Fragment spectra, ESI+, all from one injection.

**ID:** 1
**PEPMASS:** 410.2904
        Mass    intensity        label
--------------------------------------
     69.0674           43
     79.0536           35      C6H7+
     81.0714           33
     85.0292          101    C4H5O2+
     91.0538          140      C7H7+
     93.0692           63      C7H9+
     95.0859          119     C7H11+
     97.1007           52     C7H13+
    105.0696           45      C8H9+
    107.0875          113
    109.1018          261     C8H13+
    110.1074           51
    119.0858          181     C9H11+
    121.1031           98
    123.1165           60     C9H15+
    125.0575           29
    125.0974           37
    133.1010          228    C10H13+
    137.0966           38    C9H13O+
    144.1024          107  C7H14NO2+
    145.1037           37
    147.1161          102    C11H15+
    161.1329           95    C12H17+
    163.1481          112    C12H19+
    175.1119           28   C12H15O+
    187.1479           29    C14H19+
    189.1622          346
    190.1701          107
    207.1748           61   C14H23O+
    225.1631           40    C17H21+
    249.1831           32
    251.2023           35
    273.1708           30  C14H25O5+
    351.2153           41
    355.2625          103
    410.2903         1000 C23H40NO5+ (precursor)
Assignment: Ion C23H40NO5+, likely [M+H]+ of C23H39NO5; structure open. Confidence 0.81. It comes off at 5.6 min.

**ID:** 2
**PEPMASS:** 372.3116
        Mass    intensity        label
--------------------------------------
     85.0283          125    C4H5O2+
     93.0705          116      C7H9+
     95.0860          178     C7H11+
    105.0699          126      C8H9+
    107.0855          238     C8H11+
    109.1012          153     C8H13+
    119.0856          216     C9H11+
    121.1014          260     C9H13+
    133.1014          294    C10H13+
    135.1167          400    C10H15+
    145.1014           80    C11H13+
    147.1166          376    C11H15+
    149.0974           82
    149.1322          266    C11H17+
    159.1167          118    C12H15+
    161.1319          280    C12H17+
    163.1482          139    C12H19+
    173.1334          119    C13H17+
    175.1481          263    C13H19+
    181.1226           74  C11H17O2+
    187.1490          131    C14H19+
    189.1633          117    C14H21+
    193.1212           85
    195.1373           87  C12H19O2+
    201.1635          143    C15H21+
    203.1800          112    C15H23+
    215.1790          252
    229.1947          107
    243.2101          146    C18H27+
    247.1690          211
    261.1853          132
    275.2007          169
    321.2568          162
    339.2686          141
    357.2787         1000
    358.2847          109
Assignment: Best ion formula, uncertain: C21H42NO4+. A better scan would help confirm this. Confidence 0.87. It comes off at 6.1 min.

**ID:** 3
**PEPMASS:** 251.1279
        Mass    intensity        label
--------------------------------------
     93.0329           47     C6H5O+
    121.0308           48
    135.0446          278    C8H7O2+
    139.0387          376    C7H7O3+
    149.0986           39
    153.0546          532 C8H9O3+ (loss of C6H10O)
    154.0571           39
    209.1170         1000 C12H17O3+ (loss of C2H2O)
    210.1233           88
Assignment: Ion C14H19O4+, likely [M+H]+ of C14H18O4; structure open. Confidence 0.79. It comes off at 5.7 min.

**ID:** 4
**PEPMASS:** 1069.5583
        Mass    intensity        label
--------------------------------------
    127.0388           92    C6H7O3+
    129.0541           39
    141.0181           68    C6H5O4+
    145.0496          275    C6H9O4+
    146.0535           31
    147.0656           74   C6H11O4+
    159.0287           22
    177.1635           41    C13H21+
    189.1624           38
    191.1805           28
    201.1628           60
    203.1790           68    C15H23+
    205.1590           31
    205.1951           29
    207.1756           24
    215.1799           23
    217.1951          108    C16H25+
    231.2123           21
    257.2286           22
    365.3221           59
    405.3525          244    C30H45+
    406.3571           88
    423.3623         1000   C30H47O+
    424.3664          346
    425.3707           54
    441.3728           61  C30H49O2+
    442.3725           22
    549.3914           30
    567.4035          130
    568.4066           52
    581.3857           73
    582.3881           26
    585.4128           20
    599.3947           94  C36H55O7+
    600.3986           43
    725.4259           28
Assignment: Likely Soyasaponin bg, CC1=C(O)C(=O)CC(OC2CC(C)(C)CC3C4=CCC5C6(C)CCC(OC7OC(C(=O)O)C(O)C(O)C7OC7OC(CO)C(O)C(O)C7OC7OC(C)C(O)C(O)C7O)C(C)(CO)C6CCC5(C)C4(C)CCC23C)O1 or a close isomer (C54H84O21, [M+H]+). Confidence 0.72. It comes off at 5.7 min.
Ranked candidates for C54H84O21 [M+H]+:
Soyasaponin bg, CC1=C(O)C(=O)CC(OC2CC(C)(C)CC3C4=CCC5C6(C)CCC(OC7OC(C(=O)O)C(O)C(O)C7OC7OC(CO)C(O)C(O)C7OC7OC(C)C(O)C(O)C7O)C(C)(CO)C6CCC5(C)C4(C)CCC23C)O1 0.72
none of these 0.28

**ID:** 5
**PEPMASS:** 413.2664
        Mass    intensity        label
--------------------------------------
     79.0548           31      C6H7+
     81.0705           30      C6H9+
     85.0285           70    C4H5O2+
     93.0685           20
     94.0714           10
     95.0857           44     C7H11+
     97.0656           21     C6H9O+
     97.0975           11
    107.0861           33     C8H11+
    109.1011           56     C8H13+
    110.1051           21
    121.1009          121     C9H13+
    122.1031           25
    123.1161           38     C9H15+
    127.1116           13    C8H15O+
    129.0791           11
    135.1177           81    C10H15+
    144.1015           61
    145.0491           16    C6H9O4+
    145.1008           17    C11H13+
    147.1170           21    C11H15+
    149.1328           25    C11H17+
    175.1459           16
    177.1270           11   C12H17O+
    191.1802          113    C14H23+
    192.1834           15
    209.1913           19
    215.1770           13
    243.1774           11
    357.2821           19
    375.2168           11
    377.2885           13
    394.2103           10
    397.3097           19
    411.2294           22
    413.2660         1000 C24H38NaO4+ (precursor)
Assignment: [M+Na]+ of C24H38O4; a weak lead is 12-Ketolithocholic acid, CC(CCC(=O)O)C1CCC2C3CCC4CC(O)CCC4(C)C3CC(=O)C12C or something close to it. Confidence 0.64. It comes off at 5.9 min.
Ranked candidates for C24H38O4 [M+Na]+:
12-Ketolithocholic acid, CC(CCC(=O)O)C1CCC2C3CCC4CC(O)CCC4(C)C3CC(=O)C12C 0.45
CC(CCC(=O)O)C1CCC2C3CC(=O)C4CC(O)CCC4(C)C3CCC12C 0.06
3a,7k-chenodeoxy-cholic-acid, CC(CCC(=O)O)C1CCC2C3C(=O)CC4CC(O)CCC4(C)C3CCC12C 0.05
7beta-Hydroxy-12-oxo-5beta-cholan-24-oic Acid, CC(CCC(=O)O)C1CCC2C3C(O)CC4CCCCC4(C)C3CC(=O)C12C 0.04
3beta-Hydroxy-11-oxo-5beta-cholan-24-oic Acid, CC(CCC(=O)O)C1CCC2C3CCC4CC(O)CCC4(C)C3C(=O)CC12C 0.04
none of these 0.36

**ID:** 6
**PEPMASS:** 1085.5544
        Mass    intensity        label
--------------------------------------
     97.0286           30
    127.0401          126    C6H7O3+
    141.0184           91    C6H5O4+
    145.0502          337    C6H9O4+
    159.0298           42    C6H7O5+
    163.0600          168   C6H11O5+
    163.1487           37
    175.1475           36
    177.0410           31
    177.1639           35
    189.1655           36
    201.1617           76
    203.1791           32
    205.1596           56   C14H21O+
    205.1962           36
    207.1765           32
    217.1956           91    C16H25+
    229.1940           36
    321.0845           52
    339.0925           31
    365.3273           37
    393.3524           29
    405.3521          281    C30H45+
    406.3538           98
    423.3622         1000   C30H47O+
    424.3666          300
    441.3723           72  C30H49O2+
    549.3918           40
    567.4070          107
    568.4055           52
    581.3796           77
    582.3882           38
    599.3953          129  C36H55O7+
    600.3972           34
    725.4380           29
    726.4250           28
Assignment: Likely CC1=C(O)C(=O)CC(OC2CC(C)(C)CC3C4=CCC5C6(C)CCC(OC7OC(C(=O)O)C(O)C(O)C7OC7OC(CO)C(O)C(O)C7OC7OC(CO)C(O)C(O)C7O)C(C)(CO)C6CCC5(C)C4(C)CCC23C)O1 or a close isomer (C54H84O22, [M+H]+). Likely class: Prenol lipids. Confidence 0.70. It comes off at 5.7 min.
Ranked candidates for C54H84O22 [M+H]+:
CC1=C(O)C(=O)CC(OC2CC(C)(C)CC3C4=CCC5C6(C)CCC(OC7OC(C(=O)O)C(O)C(O)C7OC7OC(CO)C(O)C(O)C7OC7OC(CO)C(O)C(O)C7O)C(C)(CO)C6CCC5(C)C4(C)CCC23C)O1 0.70
CC1=C(O)C(=O)CC(OC23CCC(C)(C)CC2C2=CCC4C5(C)CCC(OC6OC(C(=O)O)C(O)C(O)C6OC6OC(CO)C(O)C(O)C6OC6OC(CO)C(O)C(O)C6O)C(C)(CO)C5CCC4(C)C2(C)CC3C)O1 0.07
none of these 0.23

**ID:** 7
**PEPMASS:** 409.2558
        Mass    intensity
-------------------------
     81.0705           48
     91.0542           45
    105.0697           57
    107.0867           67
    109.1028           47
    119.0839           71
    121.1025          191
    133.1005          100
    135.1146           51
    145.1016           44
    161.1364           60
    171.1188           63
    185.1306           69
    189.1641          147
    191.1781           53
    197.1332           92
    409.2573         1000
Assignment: By mass alone: 145.1016 C11H13+, 105.0697 C8H9+, 91.0542 C7H7+, 81.0705 C6H9+. It comes off at 5.7 min.

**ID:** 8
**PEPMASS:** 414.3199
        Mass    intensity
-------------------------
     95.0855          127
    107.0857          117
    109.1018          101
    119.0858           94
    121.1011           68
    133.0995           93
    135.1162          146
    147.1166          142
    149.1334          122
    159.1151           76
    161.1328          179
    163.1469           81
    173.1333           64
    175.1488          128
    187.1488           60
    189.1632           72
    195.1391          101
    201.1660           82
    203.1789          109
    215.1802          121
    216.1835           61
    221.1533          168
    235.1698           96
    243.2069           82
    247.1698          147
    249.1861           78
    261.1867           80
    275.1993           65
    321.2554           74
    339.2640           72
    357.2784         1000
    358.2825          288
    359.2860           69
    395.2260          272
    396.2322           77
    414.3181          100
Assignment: Best ion formula, uncertain: C23H44NO5+. A better scan would help confirm this. It comes off at 6.1 min.

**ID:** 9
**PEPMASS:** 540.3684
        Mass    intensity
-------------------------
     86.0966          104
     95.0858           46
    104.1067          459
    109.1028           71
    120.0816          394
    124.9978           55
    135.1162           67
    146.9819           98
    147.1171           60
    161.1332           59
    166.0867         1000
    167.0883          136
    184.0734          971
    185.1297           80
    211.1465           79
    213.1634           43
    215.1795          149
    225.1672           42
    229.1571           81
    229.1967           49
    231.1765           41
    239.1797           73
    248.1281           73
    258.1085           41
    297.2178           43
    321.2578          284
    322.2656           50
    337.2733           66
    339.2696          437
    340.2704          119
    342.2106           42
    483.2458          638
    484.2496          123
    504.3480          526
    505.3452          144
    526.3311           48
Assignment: Precursor loses 2 H2O to 504.3480. By mass alone: 166.0867 C9H12NO2+, 147.1171 C11H15+, 104.1067 C5H14NO+, 86.0966 C5H12N+. It comes off at 6.5 min.

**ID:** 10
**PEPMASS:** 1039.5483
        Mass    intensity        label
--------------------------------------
     85.0290           42    C4H5O2+
    127.0396           99    C6H7O3+
    129.0546           52    C6H9O3+
    141.0184           60    C6H5O4+
    145.0496          291    C6H9O4+
    146.0543           27
    147.0645           37
    149.1321           28
    163.1501           25
    175.1478           26
    177.1635           49    C13H21+
    187.1492           25
    189.1640           40    C14H21+
    191.1791           25
    201.1638           55    C15H21+
    203.1793           59    C15H23+
    205.1575           35
    205.1971           25
    215.1801           35
    217.1954           97    C16H25+
    229.1954           26
    231.2118           24
    365.3196           61    C27H41+
    405.3527          200    C30H45+
    406.3573           58
    423.3630         1000   C30H47O+
    424.3656          360
    425.3695           57
    441.3738           57  C30H49O2+
    442.3760           26
    549.3958           25
    567.4064          129
    568.4102           35
    581.3823           80  C36H53O6+
    582.3826           30
    599.3913           56
Assignment: Likely 3-Rha(1-2)Ara(1-2)GluA-22-DDMP Soyasaponenol B (NMR), CC1=C(O)C(=O)CC(OC2CC(C)(C)CC3C4=CCC5C6(C)CCC(OC7OC(C(=O)O)C(O)C(O)C7OC7OCC(O)C(O)C7OC7OC(C)C(O)C(O)C7O)C(C)(CO)C6CCC5(C)C4(C)CCC23C)O1 or a close isomer (C53H82O20, [M+H]+). Likely class: Organooxygen compounds. Confidence 0.80. It comes off at 5.9 min.
Ranked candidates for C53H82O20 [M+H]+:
3-Rha(1-2)Ara(1-2)GluA-22-DDMP Soyasaponenol B (NMR), CC1=C(O)C(=O)CC(OC2CC(C)(C)CC3C4=CCC5C6(C)CCC(OC7OC(C(=O)O)C(O)C(O)C7OC7OCC(O)C(O)C7OC7OC(C)C(O)C(O)C7O)C(C)(CO)C6CCC5(C)C4(C)CCC23C)O1 0.80
none of these 0.20

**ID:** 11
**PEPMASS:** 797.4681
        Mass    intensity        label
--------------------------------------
     95.0849           77     C7H11+
    109.1016           85     C8H13+
    133.1005           70    C10H13+
    135.1159           87
    141.0188          566    C6H5O4+
    145.0495          156    C6H9O4+
    149.1341          124
    159.0292          236    C6H7O5+
    161.1325           90    C12H17+
    163.0594          159   C6H11O5+
    163.1494          132
    175.1485           67    C13H19+
    177.1643          166    C13H21+
    189.1628          156
    191.1788          140    C14H23+
    195.1738           72   C13H23O+
    201.1650          196
    203.1790          342    C15H23+
    207.1733           95
    215.1790          123    C16H23+
    217.1955          313    C16H25+
    219.1752          143   C15H23O+
    221.1917          146
    229.1958          104    C17H25+
    233.1917          139
    247.2059          127   C17H27O+
    365.3222           74
    383.3299           77   C27H43O+
    389.2666           69
    405.3525          214    C30H45+
    423.3633         1000   C30H47O+
    424.3647          324
    441.3740          888  C30H49O2+
    442.3770          250
    599.3950          117  C36H55O7+
    600.3920           69
Assignment: [M+H]+ of C42H68O14; a weak lead is Soyasaponin III, CC1(C)CC(O)C2(C)CCC3(C)C(=CCC4C5(C)CCC(OC6OC(C(=O)O)C(O)C(O)C6OC6OC(CO)C(O)C(O)C6O)C(C)(CO)C5CCC43C)C2C1 or something close to it. Likely class: Prenol lipids. Confidence 0.68. It comes off at 5.6 min.
Ranked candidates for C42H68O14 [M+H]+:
Soyasaponin III, CC1(C)CC(O)C2(C)CCC3(C)C(=CCC4C5(C)CCC(OC6OC(C(=O)O)C(O)C(O)C6OC6OC(CO)C(O)C(O)C6O)C(C)(CO)C5CCC43C)C2C1 0.68
CC1(C)CC2C3=CCC4C5(C)CCC(OC6OC(C(=O)O)C(O)C(O)C6OC6OC(CO)C(O)C(O)C6O)C(C)(CO)C5CCC4(C)C3(C)CCC2(C)CC1O 0.07
none of these 0.25

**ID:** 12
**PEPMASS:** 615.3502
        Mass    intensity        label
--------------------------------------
    199.0240           50    C8H7O6+
    357.2763          213 C22H38NaO2+
    381.3204           57
    415.2807           71
    431.2488           73
    439.3196         1000 C27H44NaO3+
    440.3224          296
    441.3206          129  C25H45O6+
    449.2566           73
    457.3269          343
    458.3429          125
    467.2736           54
    615.3541           61 C33H52NaO9+ (precursor)
Assignment: Ion C33H52NaO9+, likely [M+Na]+ of C33H52O9; structure open. Likely class: Steroids and steroid derivatives. Confidence 0.81. It comes off at 6.1 min.
Ranked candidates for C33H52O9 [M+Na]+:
C=C1CCC(O)CC1=CC=C1CCCC2(C)C1CCC2C(C)CCC(OC1OC(C(=O)O)C(O)C(O)C1O)C(C)(C)O 0.17
none of these 0.83

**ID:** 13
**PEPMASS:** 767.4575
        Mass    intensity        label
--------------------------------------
    133.0484           82
    133.1017           69    C10H13+
    141.0183          426    C6H5O4+
    149.1321          108    C11H17+
    159.0287          160    C6H7O5+
    161.1327           76    C12H17+
    163.1481           97    C12H19+
    175.1469           71
    177.1633           89    C13H21+
    189.1650          134
    191.1802          117    C14H23+
    193.1588          101   C13H21O+
    195.1727           74
    201.1637          143    C15H21+
    203.1792          301    C15H23+
    205.1594           72   C14H21O+
    207.1727          138
    215.1822          160
    217.1958          268    C16H25+
    219.1747          142   C15H23O+
    221.1899          160   C15H25O+
    229.1960           97    C17H25+
    233.1912          128
    247.2060          170   C17H27O+
    257.2268           78    C19H29+
    315.2673           72
    383.3399           98
    405.3490          170
    406.3533           76
    411.3616           74   C29H47O+
    423.3617         1000   C30H47O+
    424.3691          377  C30H48O+•
    441.3734          874  C30H49O2+
    442.3773          327
    599.3975          126
    600.3993           68
Assignment: Likely Soyasaponin IV, CC1(C)CC(O)C2(C)CCC3(C)C(=CCC4C5(C)CCC(OC6OC(C(=O)O)C(O)C(O)C6OC6OCC(O)C(O)C6O)C(C)(CO)C5CCC43C)C2C1 or a close isomer (C41H66O13, [M+H]+). Confidence 0.84. It comes off at 5.6 min.
Ranked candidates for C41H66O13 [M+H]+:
Soyasaponin IV, CC1(C)CC(O)C2(C)CCC3(C)C(=CCC4C5(C)CCC(OC6OC(C(=O)O)C(O)C(O)C6OC6OCC(O)C(O)C6O)C(C)(CO)C5CCC43C)C2C1 0.31
CC1(C)CC(O)C2(C)CCC3(C)C(=CCC4C5(C)CCC(OC6OC(C(=O)O)C(O)C(O)C6OC6OC(CO)C(O)C6O)C(C)(CO)C5CCC43C)C2C1 0.05
none of these 0.64

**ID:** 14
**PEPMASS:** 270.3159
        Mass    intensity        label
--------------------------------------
     93.0694           15
     95.0856           13
    156.1734           21
    158.1906          397   C10H24N+
    159.1929           54
    216.1255           14
    270.3151         1000 C18H40N+ (precursor)
Assignment: Likely Dimethyldioctylammonium, CCCCCCCC[N+](C)(C)CCCCCCCC (C18H40N, [M]+). Likely class: Organonitrogen compounds. Confidence 0.83. It comes off at 6.3 min.
Ranked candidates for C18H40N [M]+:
Dimethyldioctylammonium, CCCCCCCC[N+](C)(C)CCCCCCCC 0.83
none of these 0.17

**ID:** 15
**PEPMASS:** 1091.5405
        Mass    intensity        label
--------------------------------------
     85.0292           13    C4H5O2+
    101.0242           20    C4H5O3+
    127.0388           19    C6H7O3+
    129.0547           11    C6H9O3+
    145.0480           44 C4H10NaO4+
    147.0643           19
    163.1495            7
    189.1704            7
    299.0742            7 C11H16NaO8+
    331.0989           16
    357.2791            6  C24H37O2+
    405.3506           11
    415.1240            8 C18H23O11+
    423.3586           29
    424.3638           12
    431.2436            8  C25H35O6+
    445.1301           30  C26H21O7+
    446.1369            6
    482.2342           11
    489.1241           13
    491.2367           16   C37H31O+
    491.7418           11
    507.1309          138 C18H28NaO15+
    508.1428           24
    525.1393            9
    599.3949           12
    835.4004            7
    836.4080            7
    945.4814            8 C48H74NaO17+
    963.4671           25
    964.4814           11
    965.4655            7
    979.4692            8
    981.4634           21
    982.4688           12
   1091.5406         1000 C54H84NaO21+ (precursor)
Assignment: [M+Na]+ of C54H84O21; a weak lead is Soyasaponin bg, CC1=C(O)C(=O)CC(OC2CC(C)(C)CC3C4=CCC5C6(C)CCC(OC7OC(C(=O)O)C(O)C(O)C7OC7OC(CO)C(O)C(O)C7OC7OC(C)C(O)C(O)C7O)C(C)(CO)C6CCC5(C)C4(C)CCC23C)O1 or something close to it. Likely class: Prenol lipids. Confidence 0.63. It comes off at 5.8 min.
Ranked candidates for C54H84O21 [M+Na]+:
Soyasaponin bg, CC1=C(O)C(=O)CC(OC2CC(C)(C)CC3C4=CCC5C6(C)CCC(OC7OC(C(=O)O)C(O)C(O)C7OC7OC(CO)C(O)C(O)C7OC7OC(C)C(O)C(O)C7O)C(C)(CO)C6CCC5(C)C4(C)CCC23C)O1 0.63
none of these 0.37

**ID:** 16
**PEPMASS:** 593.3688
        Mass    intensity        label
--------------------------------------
     95.0858           58     C7H11+
    109.1011          105     C8H13+
    121.0648           58     C8H9O+
    123.0801           89    C8H11O+
    133.1025           64
    145.1010          142    C11H13+
    159.1160          107    C12H15+
    161.0974          103
    173.0967           99   C12H13O+
    175.1126          142   C12H15O+
    185.1322           82    C14H17+
    187.1103           75
    189.1291           65
    193.1969           75
    201.1286           60
    205.1952           65    C15H25+
    213.1287           70
    215.1438          201   C15H19O+
    219.2106           57    C16H27+
    227.1425          178   C16H19O+
    229.1601           91
    241.1571          141
    243.1746           74   C17H23O+
    255.1760          112
    257.2272          134    C19H29+
    269.1899          225   C19H25O+
    270.1940           62
    317.2847           57   C22H37O+
    363.3045          138    C27H39+
    381.3154         1000   C27H41O+
    382.3182          290
    399.3259          952  C27H43O2+
    400.3281          307
    401.3308           59
    417.3353          326  C27H45O3+
    418.3401          116
Assignment: Ion C33H53O9+, likely [M+H]+ of C33H52O9; structure open. Confidence 0.75. It comes off at 6.1 min.

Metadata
Organism: Acinonyx jubatus
Acquired on: maXis
Method: C18 positive ESI maXis
Health: healthy
Material: feces
Treatment: original diet (Special Beef)
Project: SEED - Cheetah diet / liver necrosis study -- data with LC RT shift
